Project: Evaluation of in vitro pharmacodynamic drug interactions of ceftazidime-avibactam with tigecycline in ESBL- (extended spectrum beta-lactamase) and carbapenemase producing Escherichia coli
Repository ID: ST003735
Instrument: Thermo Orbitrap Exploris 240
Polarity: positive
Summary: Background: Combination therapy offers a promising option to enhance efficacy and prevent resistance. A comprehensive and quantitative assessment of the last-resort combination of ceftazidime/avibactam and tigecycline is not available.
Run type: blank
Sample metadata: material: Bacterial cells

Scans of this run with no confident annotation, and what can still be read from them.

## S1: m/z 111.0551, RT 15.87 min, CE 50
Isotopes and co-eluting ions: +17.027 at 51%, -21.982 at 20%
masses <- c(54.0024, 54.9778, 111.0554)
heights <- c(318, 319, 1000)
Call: Ion formula probably C5H7N2O+. A better scan would help confirm this.

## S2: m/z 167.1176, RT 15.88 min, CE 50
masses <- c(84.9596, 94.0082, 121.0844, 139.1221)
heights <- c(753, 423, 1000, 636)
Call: Ion formula probably C9H15N2O+. Possibly formed in the source. Some main peaks are unassigned, so the spectrum may be mixed. The spectrum may be mixed.

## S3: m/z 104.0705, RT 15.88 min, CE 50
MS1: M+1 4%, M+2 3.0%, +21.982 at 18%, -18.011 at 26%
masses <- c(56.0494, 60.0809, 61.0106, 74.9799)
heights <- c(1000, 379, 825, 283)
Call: C4H10NO2+; most likely C4H9NO2 as [M+H]+. No structure assigned. Estimated probability 0.81.
Structure candidates for C4H9NO2 [M+H]+, most likely first: (3-aminooxetan-3-yl)methanol, NC1(CO)COC1, p=0.11 | something else, p=0.89
Peaks: m/z 56.0494 C3H6N+ (loss of CH4O2) | m/z 60.0809 C3H10N+ (loss of CO2)

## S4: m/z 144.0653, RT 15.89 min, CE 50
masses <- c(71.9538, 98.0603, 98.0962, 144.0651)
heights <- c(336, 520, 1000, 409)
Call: Ion formula probably C6H10NO3+. Some main peaks are unassigned, so the spectrum may be mixed. The spectrum may be mixed.

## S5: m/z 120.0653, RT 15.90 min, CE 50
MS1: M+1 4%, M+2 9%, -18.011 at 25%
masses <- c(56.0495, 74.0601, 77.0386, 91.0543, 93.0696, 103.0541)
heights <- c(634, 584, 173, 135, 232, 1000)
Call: Composition C4H10NO3+; not identified further.

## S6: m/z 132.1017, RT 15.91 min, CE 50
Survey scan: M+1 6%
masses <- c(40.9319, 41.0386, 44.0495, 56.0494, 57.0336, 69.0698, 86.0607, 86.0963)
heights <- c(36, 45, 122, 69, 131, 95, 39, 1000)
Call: [M+H]+ of C6H13NO2; probably Leucine, CC(C)CC(N)C(=O)O or a near isomer. Class: Carboxylic acids and derivatives. Estimated probability 0.84.
Structure candidates for C6H13NO2 [M+H]+, most likely first: Leucine, CC(C)CC(N)C(=O)O, p=0.84 | something else, p=0.16
Peaks: m/z 41.0386 C3H5+ (loss of C3H9NO2) | m/z 44.0495 C2H6N+ (loss of C4H8O2) | m/z 56.0494 C3H6N+ (loss of C3H8O2) | m/z 57.0336 C3H5O+ (loss of C3H9NO) | m/z 69.0698 C5H9+ (loss of CH5NO2) | m/z 86.0963 C5H12N+ (loss of CH2O2)

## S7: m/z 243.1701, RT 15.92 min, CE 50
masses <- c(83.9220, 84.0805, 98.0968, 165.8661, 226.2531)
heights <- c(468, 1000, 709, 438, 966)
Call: Ion formula probably C12H23N2O3+. Some main peaks are unassigned, so the spectrum may be mixed. The spectrum may be mixed.

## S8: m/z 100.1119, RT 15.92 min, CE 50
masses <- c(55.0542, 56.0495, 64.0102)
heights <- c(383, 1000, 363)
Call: C6H14N+; most likely C6H13N as [M+H]+. No structure assigned. Estimated probability 0.90. The spectrum may be mixed.
Structure candidates for C6H13N [M+H]+, most likely first: 4-Methylpiperidine, CC1CCNCC1, p=0.26 | Hexamethyleneimine, C1CCCNCC1, p=0.10 | 1,2,3-trimethylcyclopropan-1-amine, CC1C(C)C1(C)N, p=0.06 | 2-ethyl-3-methylcyclopropan-1-amine, CCC1C(C)C1N, p=0.06 | something else, p=0.52
Peaks: m/z 55.0542 C4H7+ (loss of C2H7N) | m/z 56.0495 C3H6N+ (loss of C3H8)

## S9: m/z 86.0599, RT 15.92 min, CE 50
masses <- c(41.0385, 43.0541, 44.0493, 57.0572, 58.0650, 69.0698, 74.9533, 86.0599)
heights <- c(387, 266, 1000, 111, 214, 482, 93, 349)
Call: C4H8NO+; most likely C4H7NO as [M+H]+. No structure assigned. Estimated probability 0.89. The spectrum may be mixed.
Structure candidates for C4H7NO [M+H]+, most likely first: pyrrolidin-3-one, O=C1CCNC1, p=0.10 | 2-methylazetidin-3-one, CC1NCC1=O, p=0.03 | something else, p=0.87
Peaks: m/z 41.0385 C3H5+ (loss of CH3NO) | m/z 43.0541 C3H7+ (loss of HNCO) | m/z 44.0493 C2H6N+ (loss of C2H2O) | m/z 58.0650 C3H8N+ (loss of CO) | m/z 86.0599 C4H8NO+ (precursor)

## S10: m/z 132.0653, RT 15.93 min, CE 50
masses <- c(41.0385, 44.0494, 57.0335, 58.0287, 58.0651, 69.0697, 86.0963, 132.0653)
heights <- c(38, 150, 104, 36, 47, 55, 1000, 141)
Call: Composition C5H10NO3+; not identified further. Some main peaks are unassigned, so the spectrum may be mixed. The spectrum may be mixed.

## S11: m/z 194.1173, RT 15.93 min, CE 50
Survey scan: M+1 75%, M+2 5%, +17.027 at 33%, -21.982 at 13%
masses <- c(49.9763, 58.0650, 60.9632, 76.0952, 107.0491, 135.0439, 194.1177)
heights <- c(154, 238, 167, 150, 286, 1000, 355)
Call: Mass differences fit C3H9N to 135.0439. Formula: undetermined. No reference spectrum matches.

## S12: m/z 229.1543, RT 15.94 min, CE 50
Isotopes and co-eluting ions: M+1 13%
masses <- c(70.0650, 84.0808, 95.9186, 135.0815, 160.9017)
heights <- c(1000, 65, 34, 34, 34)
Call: C11H21N2O3+; most likely C11H20N2O3 as [M+H]+. No structure assigned. Class: Carboxylic acids and derivatives. Estimated probability 0.77.
Peaks: m/z 70.0650 C4H8N+ | m/z 84.0808 C5H10N+

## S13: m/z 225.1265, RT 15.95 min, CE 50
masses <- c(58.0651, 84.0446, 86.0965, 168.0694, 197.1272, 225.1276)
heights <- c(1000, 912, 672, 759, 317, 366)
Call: Ion formula probably C8H21N2O3S+. Estimated probability 0.60. The spectrum may be mixed.
Structure candidates for C8H21N2O3S [M]+, most likely first: 3-aminopropyl-dimethyl-(3-sulfopropyl)azanium, C[N+](C)(CCCN)CCCS(=O)(=O)O, p=0.24 | something else, p=0.76
Peaks: m/z 58.0651 C3H8N+ | m/z 84.0446 C4H6NO+ | m/z 86.0965 C5H12N+ | m/z 168.0694 C5H14NO3S+ (loss of C3H7N) | m/z 225.1276 C8H21N2O3S+ (precursor)

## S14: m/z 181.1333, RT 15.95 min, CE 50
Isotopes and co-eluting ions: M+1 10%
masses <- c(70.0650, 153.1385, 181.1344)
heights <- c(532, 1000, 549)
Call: Composition C10H17N2O+; not identified further. A better scan would help confirm this. Estimated probability 0.98.
Peaks: m/z 70.0650 C4H8N+ | m/z 153.1385 C9H17N2+ (loss of CO) | m/z 181.1344 C10H17N2O+ (precursor)

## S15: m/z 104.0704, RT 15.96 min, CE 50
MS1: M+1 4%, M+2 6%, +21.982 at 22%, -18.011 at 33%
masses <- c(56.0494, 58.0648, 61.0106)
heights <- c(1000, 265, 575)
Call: C4H10NO2+; most likely C4H9NO2 as [M+H]+. No structure assigned. Estimated probability 0.86.
Structure candidates for C4H9NO2 [M+H]+, most likely first: (3-aminooxetan-3-yl)methanol, NC1(CO)COC1, p=0.11 | something else, p=0.89
Peaks: m/z 56.0494 C3H6N+ (loss of CH4O2) | m/z 58.0648 C3H8N+ (loss of CH2O2)

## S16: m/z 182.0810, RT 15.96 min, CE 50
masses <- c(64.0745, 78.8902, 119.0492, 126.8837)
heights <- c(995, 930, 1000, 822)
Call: Ion formula probably C9H12NO3+. The spectrum may be mixed.

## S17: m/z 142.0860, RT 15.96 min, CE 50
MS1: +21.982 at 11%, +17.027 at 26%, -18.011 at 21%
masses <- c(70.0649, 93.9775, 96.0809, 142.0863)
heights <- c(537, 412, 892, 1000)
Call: C7H12NO2+; most likely C7H11NO2 as [M+H]+. No structure assigned. Estimated probability 0.73.
Peaks: m/z 70.0649 C4H8N+ (loss of C3H4O2) | m/z 96.0809 C6H10N+ (loss of CH2O2) | m/z 142.0863 C7H12NO2+ (precursor)

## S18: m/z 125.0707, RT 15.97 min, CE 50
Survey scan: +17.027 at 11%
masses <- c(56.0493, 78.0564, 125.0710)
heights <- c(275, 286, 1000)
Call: Composition C6H9N2O+; not identified further. Another ion of the same compound would help confirm this.

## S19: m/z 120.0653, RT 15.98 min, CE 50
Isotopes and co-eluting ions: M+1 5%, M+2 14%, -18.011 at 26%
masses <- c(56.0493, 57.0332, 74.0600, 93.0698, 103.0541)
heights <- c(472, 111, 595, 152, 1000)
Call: Composition C4H10NO3+; not identified further. Class: Carboxylic acids and derivatives. Estimated probability 1.00.
Peaks: m/z 56.0493 C3H6N+ (loss of CH2O2 + H2O) | m/z 57.0332 C3H5O+ (loss of CH5NO2) | m/z 74.0600 C3H8NO+ (loss of CH2O2)

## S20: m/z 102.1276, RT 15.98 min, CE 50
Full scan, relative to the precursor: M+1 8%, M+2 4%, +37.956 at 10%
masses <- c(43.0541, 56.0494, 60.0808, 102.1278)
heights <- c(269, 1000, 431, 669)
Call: C6H16N+; most likely C6H15N as [M+H]+. No structure assigned.

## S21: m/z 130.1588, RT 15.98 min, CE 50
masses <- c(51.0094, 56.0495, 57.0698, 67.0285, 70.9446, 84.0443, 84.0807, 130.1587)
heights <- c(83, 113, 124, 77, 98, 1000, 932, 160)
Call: Ion formula probably C8H20N+. The call may need more than this one scan. Some main peaks are unassigned, so the spectrum may be mixed. The spectrum may be mixed.

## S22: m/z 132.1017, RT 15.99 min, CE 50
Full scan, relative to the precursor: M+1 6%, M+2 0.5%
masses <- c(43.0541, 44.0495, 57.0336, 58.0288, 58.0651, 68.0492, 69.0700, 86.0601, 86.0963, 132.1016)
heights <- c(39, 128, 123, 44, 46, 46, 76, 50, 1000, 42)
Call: [M+H]+ of C6H13NO2; probably Leucine, CC(C)CC(N)C(=O)O or a near isomer. Class: Carboxylic acids and derivatives. Estimated probability 0.84.
Structure candidates for C6H13NO2 [M+H]+, most likely first: Leucine, CC(C)CC(N)C(=O)O, p=0.84 | something else, p=0.16
Peaks: m/z 44.0495 C2H6N+ (loss of C4H8O2) | m/z 57.0336 C3H5O+ (loss of C3H9NO) | m/z 58.0288 C2H4NO+ (loss of C4H10O) | m/z 58.0651 C3H8N+ (loss of C3H6O2) | m/z 68.0492 C4H6N+ (loss of C2H8O2) | m/z 69.0700 C5H9+ (loss of CH5NO2) | m/z 86.0601 C4H8NO+ (loss of C2H6O) | m/z 86.0963 C5H12N+ (loss of CH2O2) | m/z 132.1016 C6H14NO2+ (precursor)

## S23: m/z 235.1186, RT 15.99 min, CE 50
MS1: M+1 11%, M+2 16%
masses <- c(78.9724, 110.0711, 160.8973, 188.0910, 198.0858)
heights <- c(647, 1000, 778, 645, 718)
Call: Composition C11H15N4O2+; not identified further. A better scan would help confirm this. Some main peaks are unassigned, so the spectrum may be mixed.

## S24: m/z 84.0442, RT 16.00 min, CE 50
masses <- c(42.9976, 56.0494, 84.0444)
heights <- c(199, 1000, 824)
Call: C4H6NO+; most likely C4H5NO as [M+H]+. No structure assigned. A better scan would help confirm this. Estimated probability 0.75. The spectrum may be mixed.
Peaks: m/z 56.0494 C3H6N+ (loss of CO) | m/z 84.0444 C4H6NO+ (precursor)

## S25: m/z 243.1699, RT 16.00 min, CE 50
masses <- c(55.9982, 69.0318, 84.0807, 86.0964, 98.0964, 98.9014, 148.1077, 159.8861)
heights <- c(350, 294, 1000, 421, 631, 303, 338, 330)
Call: Ion formula probably C12H23N2O3+. Estimated probability 0.66. The spectrum may be mixed.
Peaks: m/z 84.0807 C5H10N+ | m/z 86.0964 C5H12N+ | m/z 98.0964 C6H12N+
